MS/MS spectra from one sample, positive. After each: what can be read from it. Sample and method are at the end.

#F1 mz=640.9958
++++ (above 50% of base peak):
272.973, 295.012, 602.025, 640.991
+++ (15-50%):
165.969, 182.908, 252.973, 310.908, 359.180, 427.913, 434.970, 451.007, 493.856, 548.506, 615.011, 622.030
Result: Likely inorganic or metal-containing ion. tR 1.2 min.

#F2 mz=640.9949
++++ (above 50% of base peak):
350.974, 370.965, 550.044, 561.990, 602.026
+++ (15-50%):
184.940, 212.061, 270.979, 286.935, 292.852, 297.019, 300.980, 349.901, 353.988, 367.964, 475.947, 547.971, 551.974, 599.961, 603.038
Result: Likely inorganic or metal-containing ion. tR 1.7 min.

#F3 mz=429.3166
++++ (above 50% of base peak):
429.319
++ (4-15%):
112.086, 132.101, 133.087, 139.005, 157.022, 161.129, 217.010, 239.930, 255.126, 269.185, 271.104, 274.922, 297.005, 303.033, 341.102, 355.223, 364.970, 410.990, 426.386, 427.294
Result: Ion formula probably C22H46NaO6+. A better scan would help confirm this. tR 6.5 min.

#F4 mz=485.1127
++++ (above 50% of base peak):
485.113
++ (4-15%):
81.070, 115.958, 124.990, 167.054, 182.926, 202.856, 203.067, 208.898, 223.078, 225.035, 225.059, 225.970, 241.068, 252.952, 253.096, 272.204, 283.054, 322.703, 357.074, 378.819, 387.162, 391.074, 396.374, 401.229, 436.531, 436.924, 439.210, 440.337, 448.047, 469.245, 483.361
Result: Ion formula probably C23H21F3N2NaO3S+. Another ion of the same compound would help confirm this. tR 6.8 min.

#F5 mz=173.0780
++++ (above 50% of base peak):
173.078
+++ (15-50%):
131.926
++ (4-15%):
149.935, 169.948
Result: Likely inorganic or metal-containing ion. A better scan would help confirm this. tR 7.3 min.

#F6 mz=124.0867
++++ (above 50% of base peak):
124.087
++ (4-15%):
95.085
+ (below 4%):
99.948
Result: Ion formula probably C6H10N3+. A better scan would help confirm this. tR 7.4 min.

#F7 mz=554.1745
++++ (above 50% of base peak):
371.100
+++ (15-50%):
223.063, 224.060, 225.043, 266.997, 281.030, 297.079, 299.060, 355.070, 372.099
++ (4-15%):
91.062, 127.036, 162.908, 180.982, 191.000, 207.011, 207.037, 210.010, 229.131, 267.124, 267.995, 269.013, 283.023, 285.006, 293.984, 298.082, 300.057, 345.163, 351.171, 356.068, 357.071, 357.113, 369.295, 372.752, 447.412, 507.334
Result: Likely siloxane background ion. A better scan would help confirm this. tR 7.4 min.

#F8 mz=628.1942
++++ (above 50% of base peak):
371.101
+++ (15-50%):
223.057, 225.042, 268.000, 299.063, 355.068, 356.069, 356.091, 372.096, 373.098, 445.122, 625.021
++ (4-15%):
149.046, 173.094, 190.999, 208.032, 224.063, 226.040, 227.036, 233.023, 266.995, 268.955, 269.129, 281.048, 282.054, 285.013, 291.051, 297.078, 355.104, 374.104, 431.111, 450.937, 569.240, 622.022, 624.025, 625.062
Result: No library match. No formula scored well. tR 8.0 min.

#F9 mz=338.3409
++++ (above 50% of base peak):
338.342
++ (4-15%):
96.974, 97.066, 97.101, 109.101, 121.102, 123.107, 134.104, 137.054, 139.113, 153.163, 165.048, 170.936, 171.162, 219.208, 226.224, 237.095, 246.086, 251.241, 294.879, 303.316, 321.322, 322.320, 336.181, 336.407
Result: Ion formula C22H44NO+; adduct and structure open. A better scan would help confirm this. tR 8.2 min.

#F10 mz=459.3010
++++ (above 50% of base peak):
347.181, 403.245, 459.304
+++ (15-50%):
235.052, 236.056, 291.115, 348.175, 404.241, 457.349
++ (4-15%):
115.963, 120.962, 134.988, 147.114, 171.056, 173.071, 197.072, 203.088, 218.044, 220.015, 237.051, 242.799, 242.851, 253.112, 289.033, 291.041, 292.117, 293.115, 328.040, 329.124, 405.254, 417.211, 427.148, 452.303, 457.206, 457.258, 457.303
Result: Ion formula probably C28H44O3P+. A better scan would help confirm this. Some main peaks are unassigned, so the spectrum may be mixed. tR 8.3 min.

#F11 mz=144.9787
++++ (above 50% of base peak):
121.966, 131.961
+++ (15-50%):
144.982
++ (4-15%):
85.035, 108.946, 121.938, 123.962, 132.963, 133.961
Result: Likely inorganic or metal-containing ion. tR 8.6 min.

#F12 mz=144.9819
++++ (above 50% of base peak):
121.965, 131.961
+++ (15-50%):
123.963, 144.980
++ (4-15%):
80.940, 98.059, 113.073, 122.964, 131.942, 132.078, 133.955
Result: Likely inorganic or metal-containing ion. tR 8.6 min.

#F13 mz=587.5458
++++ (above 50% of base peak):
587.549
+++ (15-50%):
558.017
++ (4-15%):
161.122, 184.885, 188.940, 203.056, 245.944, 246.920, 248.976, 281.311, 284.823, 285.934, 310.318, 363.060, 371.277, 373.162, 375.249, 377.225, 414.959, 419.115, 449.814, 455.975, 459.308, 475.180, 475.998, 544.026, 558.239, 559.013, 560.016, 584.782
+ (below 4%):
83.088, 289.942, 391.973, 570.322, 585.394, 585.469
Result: Ion formula probably C36H72N2NaO2+. Another ion of the same compound would help confirm this. tR 8.9 min.

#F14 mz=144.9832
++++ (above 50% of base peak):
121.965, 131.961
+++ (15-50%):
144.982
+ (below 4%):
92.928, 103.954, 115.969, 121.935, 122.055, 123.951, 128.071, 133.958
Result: Likely inorganic or metal-containing ion. tR 9.0 min.

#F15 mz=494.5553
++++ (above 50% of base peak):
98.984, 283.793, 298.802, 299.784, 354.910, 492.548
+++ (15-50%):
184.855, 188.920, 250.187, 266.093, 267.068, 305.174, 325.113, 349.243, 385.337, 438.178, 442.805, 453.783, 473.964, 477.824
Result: Likely inorganic or metal-containing ion. tR 9.0 min.

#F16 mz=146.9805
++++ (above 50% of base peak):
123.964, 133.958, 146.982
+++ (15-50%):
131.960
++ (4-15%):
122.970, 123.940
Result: Likely inorganic or metal-containing ion. tR 9.1 min.

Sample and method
Sample metadata: blank or medium control
